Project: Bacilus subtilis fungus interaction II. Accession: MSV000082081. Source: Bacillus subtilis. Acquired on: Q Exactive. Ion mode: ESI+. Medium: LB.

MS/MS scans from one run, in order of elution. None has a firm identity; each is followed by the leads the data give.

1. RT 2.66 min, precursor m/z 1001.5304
- Low [0-4%]: 91.0541,116.0703,185.1649,227.1027,349.1519,360.1907,1001.5213 [C47H73N10O14+ precursor]
- Mid [4-15%]: 84.0447 [C4H6NO+],101.0711 [C4H9N2O+],127.0870 [C6H11N2O+],209.0927 [C10H13N2O3+],240.0965,241.0828,258.1089 [C10H16N3O5+],272.1599 [C12H22N3O4+],280.1652 [C14H22N3O3+],326.1714,338.1350,367.2355,385.2451,404.1441,617.2908
- High [15-50%]: 86.0966 [C5H12N+],155.0822 [C7H11N2O2+],181.0972 [C9H13N2O2+],275.1032,292.1288 [C14H18N3O4+],310.2124 [C16H28N3O3+],421.1728,581.3665,730.3834,787.3996
- Top [50-100%]: 136.0759 [C8H10NO+],169.1337 [C9H17N2O+],197.1286 [C10H17N2O2+],215.1395 [C10H19N2O3+]
ID: Likely formula C47H72N10O14 ([M+H]+, ion C47H73N10O14+). Class: Carboxylic acids and derivatives. Estimated probability 0.86.
Candidates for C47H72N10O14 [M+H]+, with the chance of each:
CC(C)CC(NC(=O)C(NC(=O)C1CCCN1C(=O)C(CCC(=O)O)NC(=O)C(CCC(N)=O)NC(=O)C(N)Cc1ccc(O)cc1)C(C)C)C(=O)NCC(=O)N1CCCC1C(=O)NC(C(=O)O)C(C)C (43%)
something else (57%)

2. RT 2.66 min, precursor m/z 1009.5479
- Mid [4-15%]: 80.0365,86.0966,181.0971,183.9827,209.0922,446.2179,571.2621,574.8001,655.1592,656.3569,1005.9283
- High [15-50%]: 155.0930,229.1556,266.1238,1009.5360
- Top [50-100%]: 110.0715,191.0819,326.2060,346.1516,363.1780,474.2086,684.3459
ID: Small ions: 155.0930 C6H11N4O+, 110.0715 C5H8N3+, 86.0966 C5H12N+. Possible markers: 110.0715 (histidine immonium). Formula: undetermined. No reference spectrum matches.

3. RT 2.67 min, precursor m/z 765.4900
- Low [0-4%]: 308.2325,338.2076,380.2907,423.2978,494.3730,553.3348
- Mid [4-15%]: 130.0499 [C5H8NO3+],183.1493 [C10H19N2O+],197.1286 [C10H17N2O2+],211.1441 [C11H19N2O2+],227.1027 [C10H15N2O4+],310.2121 [C16H28N3O3+],326.2430,409.2805,522.3640
- High [15-50%]: 86.0966 [C5H12N+],147.0764 [C5H11N2O3+],169.1337 [C9H17N2O+],185.1650 [C10H21N2O+],213.1599 [C11H21N2O2+],440.2511 [C20H34N5O6+]
- Top [50-100%]: 244.1292 [C10H18N3O4+]
ID: Likely formula C37H64N8O9 ([M+H]+, ion C37H65N8O9+). Estimated probability 0.76.

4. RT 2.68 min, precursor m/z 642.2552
- Low [0-4%]: 86.0965 [C5H12N+],110.0714,116.0704,138.0526 [C5H9NNaO2+],172.0405,188.0683 [C9H11NNaO2+],198.0522,229.1544,239.1149,244.1296 [C10H18N3O4+],251.0825,283.0700,284.0566,289.0863,301.0819,317.0794,380.1299 [C20H23NNaO3S+],381.1094,388.1547,481.1841,482.1730,485.2186,528.1802
- Mid [4-15%]: 269.0922,285.1202,370.1562,382.1736,398.1365,416.1598,499.1949,527.1897,545.2034,624.2447 [C29H39N5NaO7S+ (loss of H2O)],625.2350
- High [15-50%]: 513.2146 [C24H34N4NaO5S+ (loss of C5H7NO3)]
- Top [50-100%]: 642.2558 [C29H41N5NaO8S+ precursor]
ID: Likely formula C29H41N5O8S ([M+Na]+, ion C29H41N5NaO8S+). Estimated probability 0.82.
Candidates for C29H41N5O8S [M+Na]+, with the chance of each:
CSCCC(NC(=O)CCC(N)C(=O)O)C(=O)N1CCCC1C(=O)NC(Cc1ccccc1)C(=O)N1CCCC1C(=O)O (in silico) (21%)
something else (79%)

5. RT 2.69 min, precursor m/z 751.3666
- Low [0-4%]: 84.0445,116.0707,126.0550,201.1231,202.0863,247.1075,275.1021,308.1609,317.1474,390.1667
- Mid [4-15%]: 98.0600 [C5H8NO+],217.1340 [C13H17N2O+],229.1178 [C10H17N2O4+],265.1185 [C13H17N2O4+],293.1129 [C14H17N2O5+],298.1759 [C14H24N3O4+],314.1865 [C18H24N3O2+],374.1716 [C19H24N3O5+],392.1815 [C19H26N3O6+],588.3040 [C29H42N5O8+ (loss of C9H9NO2)]
- High [15-50%]: 120.0808 [C8H10N+],181.0972 [C9H13N2O2+],209.0923 [C10H13N2O3+],342.1814 [C19H24N3O3+],360.1923 [C19H26N3O4+],461.2401
- Top [50-100%]: 136.0758 [C8H10NO+],166.0864 [C9H12NO2+],169.1337 [C9H17N2O+],197.1285 [C10H17N2O2+],233.1287 [C13H17N2O2+],261.1233 [C14H17N2O3+],263.1389 [C14H19N2O3+],326.1710 [C15H24N3O5+],489.2344 [C24H33N4O7+],751.3663 [C38H51N6O10+ precursor]
ID: [M+H]+ of C38H50N6O10; probably CC(C)C(NC(=O)C1CCCN1C(=O)C(N)Cc1ccc(O)cc1)C(=O)NC(CCC(=O)O)C(=O)N1CCCC1C(=O)NC(Cc1ccccc1)C(=O)O or a near isomer. Class: Carboxylic acids and derivatives. Estimated probability 0.79.
Candidates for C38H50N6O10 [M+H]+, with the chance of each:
CC(C)C(NC(=O)C1CCCN1C(=O)C(N)Cc1ccc(O)cc1)C(=O)NC(CCC(=O)O)C(=O)N1CCCC1C(=O)NC(Cc1ccccc1)C(=O)O (79%)
something else (21%)

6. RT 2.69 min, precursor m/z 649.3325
- Low [0-4%]: 195.0741 [C7H12N2NaO3+],336.1698,393.1898,405.2115,535.2628,552.2764
- Mid [4-15%]: 292.1264,439.1953
- High [15-50%]: 536.2481 [C26H35N5NaO6+ (loss of C6H11NO)]
- Top [50-100%]: 649.3325 [C32H46N6NaO7+ precursor]
ID: [M+Na]+ of C32H46N6O7; probably Isoleucine, L-prolyl-phenylalanyl-prolylglycyl-prolyl-, CCC(C)C(NC(=O)C1CCCN1C(=O)CNC(=O)C1CCCN1C(=O)C(Cc1ccccc1)NC(=O)C1CCCN1)C(=O)O or a near isomer. Class: Polypeptides. Estimated probability 0.70.
Candidates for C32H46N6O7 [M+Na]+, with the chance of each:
Isoleucine, L-prolyl-phenylalanyl-prolylglycyl-prolyl-, CCC(C)C(NC(=O)C1CCCN1C(=O)CNC(=O)C1CCCN1C(=O)C(Cc1ccccc1)NC(=O)C1CCCN1)C(=O)O (70%)
CC(C)CC(NC(=O)C1CCCN1C(=O)CNC(=O)C1CCCN1C(=O)C(Cc1ccccc1)NC(=O)C1CCCN1)C(=O)O (in silico) (3%)
something else (27%)

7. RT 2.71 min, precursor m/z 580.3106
- Low [0-4%]: 188.0678,235.1055 [C10H16N2NaO3+],382.1737,387.2367 [C19H32N4NaO3+ (loss of C10H11NO3)],432.2585
- Mid [4-15%]: 138.0526 [C5H9NNaO2+],239.1368 [C10H20N2NaO3+]
- High [15-50%]: 336.1893,433.2424 [C20H34N4NaO5+ (loss of C9H9NO)]
- Top [50-100%]: 580.3112 [C29H43N5NaO6+ precursor]
ID: [M+Na]+ of C29H43N5O6; probably CC(C)C(N)C(=O)NC(C(=O)N1CCCC1C(=O)N1CCCC1C(=O)NC(Cc1ccccc1)C(=O)O)C(C)C or a near isomer. Class: Polypeptides. Estimated probability 0.78.
Candidates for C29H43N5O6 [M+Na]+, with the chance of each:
CC(C)C(N)C(=O)NC(C(=O)N1CCCC1C(=O)N1CCCC1C(=O)NC(Cc1ccccc1)C(=O)O)C(C)C (78%)
something else (22%)

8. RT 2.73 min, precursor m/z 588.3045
- Low [0-4%]: 118.0861,183.1487,201.1235,471.2244
- Mid [4-15%]: 86.0965 [C5H12N+],104.0528,120.0808 [C8H10N+],183.1129 [C9H15N2O2+],245.1314,247.1288 [C10H19N2O5+],326.1707 [C15H24N3O5+],360.1945,491.2491 [C24H35N4O7+ (loss of C5H7NO)],588.3032 [C29H42N5O8+ precursor]
- High [15-50%]: 217.1338 [C13H17N2O+],229.1184 [C10H17N2O4+]
- Top [50-100%]: 199.1077 [C9H15N2O3+],227.1028 [C10H15N2O4+],229.1548 [C11H21N2O3+],344.1819 [C15H26N3O6+]
ID: Likely formula C29H41N5O8 ([M+H]+, ion C29H42N5O8+). Estimated probability 0.78.
Candidates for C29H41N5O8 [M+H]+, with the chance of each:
CC(C)C(NC(=O)C(CCC(=O)O)NC(=O)C1CCCN1C(=O)C(Cc1ccccc1)NC(=O)C1CCCN1)C(=O)O (in silico) (22%)
something else (78%)

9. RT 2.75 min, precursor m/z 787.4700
- Low [0-4%]: 86.0967 [C5H12N+],129.1024 [C6H13N2O+],175.1774,182.8754,192.9698,462.2437,463.2920,544.8733,770.4432 [C37H61N7NaO9+ (loss of NH3)]
- Mid [4-15%]: 659.4104,742.4473 [C36H61N7NaO8+ (loss of CH3NO)]
- High [15-50%]: 516.3517
- Top [50-100%]: 787.4707 [C37H64N8NaO9+ precursor]
ID: Tentative composition C37H64N8NaO9+. Estimated probability 0.51.

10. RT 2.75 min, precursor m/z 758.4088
- Low [0-4%]: 115.0867,141.1022,143.1180,169.0971,273.1595,316.1659,415.2336,471.2255
- Mid [4-15%]: 120.0808 [C8H10N+],171.1130 [C8H15N2O2+],183.1128 [C9H15N2O2+],245.1304,247.1289 [C10H19N2O5+],268.1653 [C13H22N3O3+],326.1704 [C15H24N3O5+],387.2394,491.2500 [C24H35N4O7+]
- High [15-50%]: 199.1077 [C9H15N2O3+],217.1338 [C13H17N2O+],229.1184 [C10H17N2O4+],588.3037 [C29H42N5O8+ (loss of C8H14N2O2)]
- Top [50-100%]: 227.1028 [C10H15N2O4+],344.1819
ID: Likely formula C37H55N7O10 ([M+H]+, ion C37H56N7O10+). Class: Carboxylic acids and derivatives. Estimated probability 0.85.
Candidates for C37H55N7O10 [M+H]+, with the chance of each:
CC(NC(=O)C(N)C(C)C)C(=O)N1CCCC1C(=O)NC(Cc1ccccc1)C(=O)N1CCCC1C(=O)NC(CCC(=O)O)C(=O)NC(C(=O)O)C(C)C (in silico) (22%)
something else (78%)

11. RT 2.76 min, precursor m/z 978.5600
- Low [0-4%]: 98.0602,101.0711,183.1494,200.1394,226.0826,228.1346,280.1640,295.1396,297.1544,357.1882,436.2207,523.2514,540.2748,625.3677,778.4383
- Mid [4-15%]: 86.0966 [C5H12N+],126.0550 [C6H8NO2+],173.1283 [C8H17N2O2+],195.1127 [C10H15N2O2+],198.1232 [C9H16N3O2+],243.1086,312.1665,323.1345,408.2295 [C24H30N3O3+],425.2502,522.2641,618.3267,636.3367
- High [15-50%]: 115.0866 [C5H11N2O+],226.1188 [C10H16N3O3+],340.1621,453.2463,635.3524,653.3601
- Top [50-100%]: 229.1549 [C11H21N2O3+],326.2073 [C16H28N3O4+]
ID: Likely formula C45H75N11O13 ([M+H]+, ion C45H76N11O13+). Estimated probability 0.76.

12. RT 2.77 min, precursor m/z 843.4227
- Low [0-4%]: 211.1063,304.2005 [C15H27N3NaO2+],308.1577,361.2214,389.2172,407.2786,431.1889,458.2007,486.2692,503.2967,544.2766,601.2971,647.3022
- Mid [4-15%]: 407.2273,603.3484,744.3563
- High [15-50%]: 504.2794
- Top [50-100%]: 843.4228 [C38H60N8NaO12+ precursor]
ID: Tentative composition C38H60N8NaO12+. Estimated probability 0.58.
Candidates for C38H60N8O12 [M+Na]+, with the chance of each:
CC(C)CC(NC(=O)C(NC(=O)C1CCCN1C(=O)C(CCC(=O)O)NC(=O)C1CCC(=O)N1)C(C)C)C(=O)NCC(=O)N1CCCC1C(=O)NC(C(=O)O)C(C)C (in silico) (10%)
something else (90%)

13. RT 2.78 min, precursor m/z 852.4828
- Low [0-4%]: 155.0820 [C7H11N2O2+],169.1337 [C9H17N2O+],280.2024 [C15H26N3O2+],311.2068,313.1500
- Mid [4-15%]: 119.0816 [C4H11N2O2+],167.1182 [C9H15N2O+],181.0975 [C9H13N2O2+],195.1130 [C10H15N2O2+],199.1079 [C9H15N2O3+],201.1234 [C9H17N2O3+],212.1037 [C9H14N3O3+],213.0876 [C9H13N2O4+],230.1139 [C9H16N3O4+],244.1297 [C10H18N3O4+],268.1657 [C13H22N3O3+],294.1803,308.1969 [C16H26N3O3+],312.1917 [C15H26N3O4+],365.2196,391.2366 [C21H27N8+],409.2470 [C21H29N8O+],440.2515,537.3011,610.3633,620.3420,638.3518,834.4806
- High [15-50%]: 86.0966 [C5H12N+],98.0601 [C5H8NO+],126.0550 [C6H8NO2+],126.0914 [C7H12NO+],183.1494 [C10H19N2O+],211.1445 [C11H19N2O2+],215.1395 [C10H19N2O3+]
- Top [50-100%]: 852.4834 [C39H66N9O12+ precursor]
ID: Tentative composition C39H66N9O12+. Estimated probability 0.56.

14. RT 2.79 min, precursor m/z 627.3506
- Low [0-4%]: 104.0529,211.1437,240.1708,268.1656,342.2386,365.2186,399.2019,425.2226,530.2979
- Mid [4-15%]: 86.0966 [C5H12N+],120.0810 [C8H10N+],183.1492 [C10H19N2O+],245.1290 [C14H17N2O2+],252.1342 [C12H18N3O3+],270.1448 [C12H20N3O4+],337.2222 [C16H33O7+],340.1323
- High [15-50%]: 127.0866 [C6H11N2O+],155.0816 [C7H11N2O2+],217.1343 [C13H17N2O+],286.1759 [C13H24N3O4+],627.3510 [C32H47N6O7+ precursor]
- Top [50-100%]: 229.1549 [C11H21N2O3+],383.2293 [C18H31N4O5+]
ID: [M+H]+ of C32H46N6O7; probably Isoleucine, L-prolyl-phenylalanyl-prolylglycyl-prolyl-, CCC(C)C(NC(=O)C1CCCN1C(=O)CNC(=O)C1CCCN1C(=O)C(Cc1ccccc1)NC(=O)C1CCCN1)C(=O)O or a near isomer. Class: Polypeptides. Estimated probability 0.72.
Candidates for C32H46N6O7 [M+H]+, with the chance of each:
Isoleucine, L-prolyl-phenylalanyl-prolylglycyl-prolyl-, CCC(C)C(NC(=O)C1CCCN1C(=O)CNC(=O)C1CCCN1C(=O)C(Cc1ccccc1)NC(=O)C1CCCN1)C(=O)O (72%)
CC(C)CC(NC(=O)C1CCCN1C(=O)CNC(=O)C1CCCN1C(=O)C(Cc1ccccc1)NC(=O)C1CCCN1)C(=O)O (in silico) (3%)
something else (25%)

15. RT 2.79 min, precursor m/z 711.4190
- Low [0-4%]: 86.0967,132.0532,188.0432 [C7H7N3NaO2+],215.1405,245.1375,251.1371,256.1046,273.1318,291.1422,348.1924,364.2210,388.1969,404.2279,461.2760,568.3612,614.3644
- Mid [4-15%]: 455.2737,501.2804
- High [15-50%]: 598.3331
- Top [50-100%]: 711.4172 [C34H56N8NaO7+ precursor]
ID: Likely formula C34H56N8O7 ([M+Na]+, ion C34H56N8NaO7+). Estimated probability 0.97.
Candidates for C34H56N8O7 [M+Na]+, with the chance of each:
CC(C)CC(NC(=O)C1CCCN1C(=O)C(CC(C)C)NC(=O)C1CCCN1C(=O)C(CC(C)C)NC(=O)C(N)Cc1cnc[nH]1)C(=O)O (27%)
something else (73%)

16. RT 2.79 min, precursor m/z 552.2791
- Low [0-4%]: 188.0680,306.1201,324.1317,438.2119 [C21H29N5NaO4+ (loss of C6H10O2)]
- Mid [4-15%]: 195.0741 [C7H12N2NaO3+],296.1365
- High [15-50%]: 342.1429 [C16H21N3NaO4+]
- Top [50-100%]: 439.1955 [C21H28N4NaO5+ (loss of C6H11NO)],552.2795 [C27H39N5NaO6+ precursor]
ID: Tentatively CC(C)CC(NC(=O)C1CCCN1C(=O)C(Cc1ccccc1)NC(=O)C1CCCN1C(=O)CN)C(=O)O or a related isomer (C27H39N5O6, [M+Na]+). Class: Polypeptides. Estimated probability 0.52.
Candidates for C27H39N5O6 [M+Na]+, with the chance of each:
CCC(C)C(NC(=O)C1CCCN1C(=O)C(Cc1ccccc1)NC(=O)C1CCCN1C(=O)CN)C(=O)O (30%)
CC(C)CC(NC(=O)C1CCCN1C(=O)C(Cc1ccccc1)NC(=O)C1CCCN1C(=O)CN)C(=O)O (19%)
something else (51%)
